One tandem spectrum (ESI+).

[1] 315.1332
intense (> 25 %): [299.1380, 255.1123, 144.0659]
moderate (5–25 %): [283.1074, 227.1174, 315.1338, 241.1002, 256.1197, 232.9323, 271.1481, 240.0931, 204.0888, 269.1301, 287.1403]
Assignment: Best ion formula, uncertain: C17H19N2O4+. (p = 0.59). RT = 3.4 min.
Assigned peaks: 144.0659 C6H10NO3+ | 204.0888 C11H12N2O2+• | 227.1174 C14H15N2O+ (loss of C3H4O3) | 255.1123 C15H15N2O2+ (loss of C2H4O2) | 256.1197 C15H16N2O2+• | 269.1301 C16H17N2O2+ (loss of CH2O2) | 283.1074 C16H15N2O3+ (loss of CH4O) | 287.1403 C16H19N2O3+ (loss of CO) | 315.1338 C17H19N2O4+ (precursor)

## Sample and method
Organism: Homo sapiens
Instrument: Q Exactive
Preparation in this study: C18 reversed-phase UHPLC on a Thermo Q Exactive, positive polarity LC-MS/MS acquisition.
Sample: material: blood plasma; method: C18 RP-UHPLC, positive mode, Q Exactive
Data set: ONR HumanStudy
